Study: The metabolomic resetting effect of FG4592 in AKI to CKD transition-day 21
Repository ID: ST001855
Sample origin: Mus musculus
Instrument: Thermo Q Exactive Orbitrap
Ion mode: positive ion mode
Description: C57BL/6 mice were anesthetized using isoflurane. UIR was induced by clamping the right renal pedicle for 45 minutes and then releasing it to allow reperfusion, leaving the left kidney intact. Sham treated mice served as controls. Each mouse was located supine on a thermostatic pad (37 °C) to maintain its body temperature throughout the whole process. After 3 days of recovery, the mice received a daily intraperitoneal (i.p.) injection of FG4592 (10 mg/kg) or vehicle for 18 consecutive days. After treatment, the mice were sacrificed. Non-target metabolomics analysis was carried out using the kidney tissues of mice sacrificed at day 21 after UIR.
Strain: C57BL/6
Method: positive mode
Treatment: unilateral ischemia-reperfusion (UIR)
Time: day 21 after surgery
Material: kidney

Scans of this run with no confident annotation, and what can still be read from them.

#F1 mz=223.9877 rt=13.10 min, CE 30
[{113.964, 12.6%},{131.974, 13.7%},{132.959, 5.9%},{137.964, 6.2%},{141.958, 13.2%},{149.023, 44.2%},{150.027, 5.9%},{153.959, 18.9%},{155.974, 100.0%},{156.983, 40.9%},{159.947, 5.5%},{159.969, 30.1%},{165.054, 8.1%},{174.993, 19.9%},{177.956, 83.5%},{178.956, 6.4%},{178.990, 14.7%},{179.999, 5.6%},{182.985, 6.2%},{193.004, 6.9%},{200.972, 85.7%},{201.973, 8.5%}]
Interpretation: Likely inorganic or metal-containing ion. Estimated probability 0.80.

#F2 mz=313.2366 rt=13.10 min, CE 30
[{57.071, 36.0%} C4H9+,{67.055, 15.1%} C5H7+,{69.070, 15.9%} C5H9+,{71.086, 34.5%} C5H11+,{81.070, 29.2%} C6H9+,{85.102, 63.3%} C6H13+,{93.070, 16.0%} C7H9+,{95.086, 52.8%} C7H11+,{97.101, 14.3%} C7H13+,{99.081, 17.6%} C6H11O+,{107.086, 13.9%} C8H11+,{109.101, 15.0%} C8H13+,{113.096, 65.4%} C7H13O+,{121.101, 42.1%} C9H13+,{139.111, 27.5%} C9H15O+,{147.117, 17.9%} C11H15+,{149.096, 14.1%} C10H13O+,{272.294, 100.0%},{277.216, 27.3%} C18H29O2+ (loss of 2 H2O),{294.279, 20.7%},{295.227, 22.8%} C18H31O3+ (loss of H2O),{296.294, 35.8%}]
Interpretation: Ion formula probably C18H33O4+. Estimated probability 0.86.

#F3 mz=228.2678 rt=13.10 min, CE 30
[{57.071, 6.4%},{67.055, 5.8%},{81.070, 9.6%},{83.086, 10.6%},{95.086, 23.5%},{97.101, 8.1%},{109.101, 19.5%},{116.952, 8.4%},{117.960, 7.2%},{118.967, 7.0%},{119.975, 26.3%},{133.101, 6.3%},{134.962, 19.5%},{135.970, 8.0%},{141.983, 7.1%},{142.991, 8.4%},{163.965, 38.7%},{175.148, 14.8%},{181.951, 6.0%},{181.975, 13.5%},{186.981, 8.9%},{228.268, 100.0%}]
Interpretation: Ion formula probably C15H34N+. The call may need more than this one scan. The spectrum may be mixed.

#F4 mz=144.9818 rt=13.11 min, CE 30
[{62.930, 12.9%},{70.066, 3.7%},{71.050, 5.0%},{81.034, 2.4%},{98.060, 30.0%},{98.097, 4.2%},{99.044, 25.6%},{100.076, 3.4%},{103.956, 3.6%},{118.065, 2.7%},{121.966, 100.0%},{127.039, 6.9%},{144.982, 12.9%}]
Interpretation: Formula: undetermined. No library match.

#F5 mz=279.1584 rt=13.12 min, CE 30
[{57.071, 26.7%} C4H9+,{149.023, 100.0%} C8H5O3+,{150.026, 4.8%}]
Interpretation: Tentatively Dibutyl phthalate, CCCCOC(=O)c1ccccc1C(=O)OCCCC or a related isomer (C16H22O4, [M+H]+). Class: Benzene and substituted derivatives. Estimated probability 0.55.
Structure candidates for C16H22O4 [M+H]+, most likely first: Dibutyl phthalate, CCCCOC(=O)c1ccccc1C(=O)OCCCC, p=0.55; Diisobutyl phthalate, CC(C)COC(=O)c1ccccc1C(=O)OCC(C)C, p=0.11; other, p=0.34

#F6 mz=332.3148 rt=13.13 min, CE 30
[{57.071, 44.7%} C4H9+,{58.066, 21.2%} C3H8N+,{60.045, 23.2%} C2H6NO+,{69.070, 24.5%} C5H9+,{71.086, 42.9%} C5H11+,{74.061, 35.4%} C3H8NO+,{81.070, 31.9%} C6H9+,{85.102, 85.1%} C6H13+,{95.086, 49.9%} C7H11+,{109.101, 22.4%} C8H13+,{113.096, 100.0%} C7H13O+,{121.101, 38.1%} C9H13+,{122.081, 94.1%} C4H12NO3+,{139.112, 44.4%} C9H15O+,{147.117, 20.8%} C11H15+,{165.127, 19.9%} C11H17O+,{185.117, 26.0%},{277.216, 32.0%},{278.219, 22.0%},{295.226, 36.8%},{296.230, 23.1%},{332.315, 75.6%} C19H42NO3+ (precursor)]
Interpretation: Ion formula probably C19H42NO3+. A better scan would help confirm this. Estimated probability 0.81.
Structure candidates for C19H42NO3 [M]+, most likely first: CCCCCCCCCCCCCCC[N+](O)(CCO)CCO (in silico), p=0.10; other, p=0.90

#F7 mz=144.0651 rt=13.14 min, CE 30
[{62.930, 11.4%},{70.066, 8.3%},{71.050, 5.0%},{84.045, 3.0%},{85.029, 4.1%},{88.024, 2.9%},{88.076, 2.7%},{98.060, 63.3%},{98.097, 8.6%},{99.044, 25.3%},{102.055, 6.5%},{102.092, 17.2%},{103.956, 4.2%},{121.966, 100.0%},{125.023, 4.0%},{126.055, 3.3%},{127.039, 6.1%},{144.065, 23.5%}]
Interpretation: Ion formula C6H10NO3+; adduct and structure open. The spectrum may be mixed.

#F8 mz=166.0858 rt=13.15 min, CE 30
[{119.951, 2.2%},{120.081, 100.0%} C8H10N+ phenylalanine immonium,{121.084, 5.3%},{125.964, 3.2%},{131.049, 3.8%},{140.975, 2.8%},{142.967, 59.2%},{143.965, 5.1%},{149.023, 2.1%},{166.086, 8.6%} C9H12NO2+ (precursor)]
Interpretation: Likely Phenylalanine, NC(Cc1ccccc1)C(=O)O (C9H11NO2, [M+H]+). A better scan would help confirm this. Estimated probability 0.76.
Structure candidates for C9H11NO2 [M+H]+, most likely first: Phenylalanine, NC(Cc1ccccc1)C(=O)O, p=0.76; other, p=0.24

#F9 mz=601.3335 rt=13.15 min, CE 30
[{57.034, 2.3%},{57.071, 10.7%} C4H9+,{67.055, 5.0%} C5H7+,{69.070, 3.2%},{71.086, 12.9%} C5H11+,{81.070, 11.0%} C6H9+,{83.086, 6.6%} C6H11+,{85.102, 7.0%} C6H13+,{93.070, 2.3%},{95.086, 11.6%} C7H11+,{97.102, 6.3%} C7H13+,{98.984, 7.2%} H4O4P+,{109.101, 9.6%} C8H13+,{111.117, 3.8%},{121.101, 2.7%},{123.117, 4.4%} C9H15+,{155.010, 27.5%} C3H8O5P+,{173.021, 2.6%},{184.073, 5.6%},{261.038, 3.0%},{341.304, 100.0%} C21H41O3+,{342.308, 14.2%}]
Interpretation: Tentatively the lipid LPI 18:0 (C27H53O12P, [M+H]+). Estimated probability 0.59.

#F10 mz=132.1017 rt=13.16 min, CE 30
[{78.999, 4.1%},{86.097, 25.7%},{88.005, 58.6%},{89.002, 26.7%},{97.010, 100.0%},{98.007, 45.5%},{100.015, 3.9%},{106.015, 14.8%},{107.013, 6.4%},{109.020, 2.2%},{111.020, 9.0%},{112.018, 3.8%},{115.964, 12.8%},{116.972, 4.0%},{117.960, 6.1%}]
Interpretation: Ion formula C6H14NO2+; adduct and structure open. Some main peaks are unassigned, so the spectrum may be mixed. The spectrum may be mixed.

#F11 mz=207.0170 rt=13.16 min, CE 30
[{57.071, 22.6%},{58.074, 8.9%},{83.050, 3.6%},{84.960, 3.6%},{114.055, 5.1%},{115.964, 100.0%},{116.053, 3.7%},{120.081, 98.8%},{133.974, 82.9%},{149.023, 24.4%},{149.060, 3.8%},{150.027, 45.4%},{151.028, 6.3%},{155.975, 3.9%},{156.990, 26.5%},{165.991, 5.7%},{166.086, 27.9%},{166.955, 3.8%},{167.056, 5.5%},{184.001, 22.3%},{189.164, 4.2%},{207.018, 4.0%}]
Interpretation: Small ions: 114.055 C5H8NO2+. Formula: undetermined. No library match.

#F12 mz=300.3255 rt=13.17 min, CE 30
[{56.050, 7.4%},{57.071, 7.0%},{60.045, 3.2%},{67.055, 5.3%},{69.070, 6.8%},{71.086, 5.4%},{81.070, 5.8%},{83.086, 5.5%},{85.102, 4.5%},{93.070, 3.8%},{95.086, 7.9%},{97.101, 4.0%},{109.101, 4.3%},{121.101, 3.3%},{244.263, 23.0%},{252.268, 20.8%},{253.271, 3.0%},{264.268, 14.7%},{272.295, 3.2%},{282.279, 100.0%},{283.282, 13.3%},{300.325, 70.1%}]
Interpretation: Ion formula probably C19H42NO+. The call may need more than this one scan. Some main peaks are unassigned, so the spectrum may be mixed. The spectrum may be mixed.

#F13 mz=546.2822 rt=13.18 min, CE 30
[{60.045, 13.5%} C2H6NO+,{67.055, 15.0%} C5H7+,{81.070, 20.8%} C6H9+,{88.040, 100.0%} C3H6NO2+,{91.055, 13.9%} C7H7+,{93.070, 16.8%} C7H9+,{95.086, 17.3%} C7H11+,{98.984, 22.7%} H4O4P+,{104.107, 28.8%} C5H14NO+,{105.070, 17.6%} C8H9+,{106.050, 48.5%} C3H8NO3+,{107.086, 13.0%} C8H11+,{119.086, 25.7%} C9H11+,{121.101, 12.9%} C9H13+,{131.085, 12.1%} C10H11+,{133.101, 16.4%} C10H13+,{171.117, 10.5%} C13H15+,{173.021, 20.6%} C3H10O6P+,{184.073, 40.6%} C5H15NO4P+,{203.179, 19.3%} C15H23+,{269.226, 13.0%} C20H29+,{361.273, 17.6%} C23H37O3+]
Interpretation: Tentatively the lipid LPS 20:4 (C26H44NO9P, [M+H]+). Estimated probability 0.60.

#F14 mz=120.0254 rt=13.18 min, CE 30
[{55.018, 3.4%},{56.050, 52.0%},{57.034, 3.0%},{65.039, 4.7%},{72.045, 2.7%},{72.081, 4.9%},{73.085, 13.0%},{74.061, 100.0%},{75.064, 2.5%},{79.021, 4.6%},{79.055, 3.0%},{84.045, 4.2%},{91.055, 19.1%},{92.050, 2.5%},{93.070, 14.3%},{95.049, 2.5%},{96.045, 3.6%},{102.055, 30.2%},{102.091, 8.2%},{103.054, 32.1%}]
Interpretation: Formula: undetermined. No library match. The spectrum may be mixed.

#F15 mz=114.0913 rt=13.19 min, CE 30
[{55.055, 2.0%} C4H7+ (loss of C2H5NO),{59.050, 3.1%} C3H7O+ (loss of C3H5N),{68.050, 11.0%} C4H6N+ (loss of C2H6O),{69.070, 7.6%} C5H9+ (loss of CH3NO),{70.029, 23.8%} C3H4NO+ (loss of C3H8),{70.066, 5.2%} C4H8N+ (loss of C2H4O),{71.030, 11.3%},{72.045, 3.3%} C3H6NO+ (loss of C3H6),{72.081, 3.3%} C4H10N+ (loss of C2H2O),{73.065, 2.3%} C4H9O+ (loss of C2H3N),{74.061, 10.4%} C3H8NO+ (loss of C3H4),{74.097, 9.2%},{79.055, 3.8%} C6H7+ (loss of H2O + NH3),{80.035, 5.3%},{86.060, 6.2%} C4H8NO+ (loss of C2H4),{86.072, 6.3%},{87.044, 6.0%},{91.058, 12.4%},{95.024, 2.3%},{96.008, 13.4%},{96.081, 3.9%} C6H10N+ (loss of H2O),{114.091, 100.0%} C6H12NO+ (precursor)]
Interpretation: Ion C6H12NO+, likely [M+H]+ of C6H11NO; structure open. Estimated probability 0.76. The spectrum may be mixed.
Structure candidates for C6H11NO [M+H]+, most likely first: Caprolactam, OC1=NCCCCC1, p=0.22; 2-hydroxyhexanenitrile, CCCCC(O)C#N, p=0.04; other, p=0.74

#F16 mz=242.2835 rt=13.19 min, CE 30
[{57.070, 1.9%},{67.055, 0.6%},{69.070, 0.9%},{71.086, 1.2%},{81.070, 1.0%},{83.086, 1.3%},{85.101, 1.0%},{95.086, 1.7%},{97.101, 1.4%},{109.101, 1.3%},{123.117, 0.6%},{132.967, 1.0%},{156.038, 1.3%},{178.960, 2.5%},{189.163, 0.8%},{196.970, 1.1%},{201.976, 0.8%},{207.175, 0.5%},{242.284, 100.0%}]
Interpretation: Ion formula probably C16H36N+.

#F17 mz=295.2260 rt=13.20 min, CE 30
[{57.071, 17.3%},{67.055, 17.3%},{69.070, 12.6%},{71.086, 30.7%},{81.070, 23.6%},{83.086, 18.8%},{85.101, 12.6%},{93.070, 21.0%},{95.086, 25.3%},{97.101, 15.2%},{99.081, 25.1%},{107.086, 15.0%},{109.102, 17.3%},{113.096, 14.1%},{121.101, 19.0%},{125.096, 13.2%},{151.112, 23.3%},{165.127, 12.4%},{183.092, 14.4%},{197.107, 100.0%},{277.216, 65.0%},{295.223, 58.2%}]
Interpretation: Losses from the precursor: H2O to 277.216. Small ions: 151.112 C10H15O+, 125.096 C8H13O+, 121.101 C9H13+, 113.096 C7H13O+, 109.102 C8H13+, 107.086 C8H11+, 99.081 C6H11O+, 97.101 C7H13+, 95.086 C7H11+, 93.070 C7H9+, 85.101 C6H13+, 83.086 C6H11+, 81.070 C6H9+, 71.086 C5H11+, 69.070 C5H9+, 67.055 C5H7+. Formula: undetermined. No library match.

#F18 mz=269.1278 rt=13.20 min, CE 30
[{91.055, 10.6%} C7H7+,{92.058, 5.8%},{94.065, 5.7%} C6H8N+,{106.065, 12.7%} C7H8N+,{134.060, 6.2%} C8H8NO+,{136.062, 7.0%},{172.076, 8.0%} C11H10NO+ (loss of C5H7NO),{196.112, 20.7%} C14H14N+ (loss of C2H3NO2),{198.091, 7.4%} C13H12NO+ (loss of C3H5NO),{209.083, 9.2%},{213.138, 14.1%},{224.107, 100.0%} C15H14NO+ (loss of CH3NO),{225.109, 9.1%},{226.109, 79.5%} C14H14N2O+•,{227.126, 4.8%},{237.078, 13.7%} C15H11NO2+•,{241.133, 76.5%} C15H17N2O+ (loss of CO),{242.136, 7.1%},{251.117, 13.8%} C16H15N2O+ (loss of H2O),{252.101, 11.4%} C16H14NO2+ (loss of NH3),{254.105, 26.0%} C15H14N2O2+•,{269.128, 95.7%} C16H17N2O2+ (precursor)]
Interpretation: Ion C16H17N2O2+, likely [M+H]+ of C16H16N2O2; structure open. Estimated probability 0.85.

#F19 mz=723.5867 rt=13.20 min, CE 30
[{81.070, 2.8%},{84.081, 3.0%},{102.092, 100.0%} C5H12NO+,{103.094, 2.1%},{123.117, 12.9%} C9H15+,{128.107, 4.2%} C7H14NO+,{184.073, 3.8%},{184.170, 4.0%},{283.263, 6.6%} C18H35O2+,{302.196, 9.3%} C15H28NO5+,{340.320, 57.1%} C21H42NO2+,{341.324, 6.7%},{366.335, 3.3%},{723.586, 6.9%} C42H79N2O7+ (precursor)]
Interpretation: Ion formula probably C42H79N2O7+. Estimated probability 0.76.

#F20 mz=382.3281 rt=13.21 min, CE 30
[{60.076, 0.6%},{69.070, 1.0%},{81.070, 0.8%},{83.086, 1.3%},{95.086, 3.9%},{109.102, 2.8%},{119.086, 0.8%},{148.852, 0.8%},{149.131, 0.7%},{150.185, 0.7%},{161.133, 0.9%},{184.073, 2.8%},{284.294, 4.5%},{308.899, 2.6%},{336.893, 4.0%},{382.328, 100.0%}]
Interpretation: Small ions: 161.133 C12H17+, 119.086 C9H11+, 109.102 C8H13+, 95.086 C7H11+, 83.086 C6H11+, 81.070 C6H9+, 69.070 C5H9+. Formula: undetermined. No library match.

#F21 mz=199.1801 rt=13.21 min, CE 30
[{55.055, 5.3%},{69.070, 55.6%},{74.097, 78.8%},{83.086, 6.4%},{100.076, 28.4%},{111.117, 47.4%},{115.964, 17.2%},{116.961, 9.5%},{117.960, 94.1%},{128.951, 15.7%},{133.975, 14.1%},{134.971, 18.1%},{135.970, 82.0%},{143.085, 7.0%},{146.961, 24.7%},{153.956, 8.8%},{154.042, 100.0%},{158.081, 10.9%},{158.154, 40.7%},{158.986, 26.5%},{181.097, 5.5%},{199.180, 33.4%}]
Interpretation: Ion formula probably C11H23N2O+. Another ion of the same compound would help confirm this. Some main peaks are unassigned, so the spectrum may be mixed.

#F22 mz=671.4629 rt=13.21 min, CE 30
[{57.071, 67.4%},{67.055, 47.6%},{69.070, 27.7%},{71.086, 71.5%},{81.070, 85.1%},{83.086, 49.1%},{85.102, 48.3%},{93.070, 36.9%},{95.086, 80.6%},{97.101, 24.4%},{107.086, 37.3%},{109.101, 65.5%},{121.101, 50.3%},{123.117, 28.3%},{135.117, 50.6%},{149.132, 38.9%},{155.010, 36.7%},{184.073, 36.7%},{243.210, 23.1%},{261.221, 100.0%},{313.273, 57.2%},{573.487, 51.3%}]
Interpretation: Losses from the precursor: H3PO4 to 573.487. Candidate ion formulas, none certain: C37H68O8P+ (score 0.88, explains 85%). If right, neutral C37H67O8P, [M+H]+. Assuming C37H68O8P+: fragment formulas: 573.487 C37H65O4+, 261.221 C18H29O+, 155.010 C3H8O5P+, 149.132 C11H17+, 135.117 C10H15+, 123.117 C9H15+, 121.101 C9H13+, 109.101 C8H13+, 107.086 C8H11+, 97.101 C7H13+, 95.086 C7H11+, 93.070 C7H9+, 85.102 C6H13+, 83.086 C6H11+, 81.070 C6H9+, 71.086 C5H11+, 69.070 C5H9+, 67.055 C5H7+, 57.071 C4H9+. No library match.
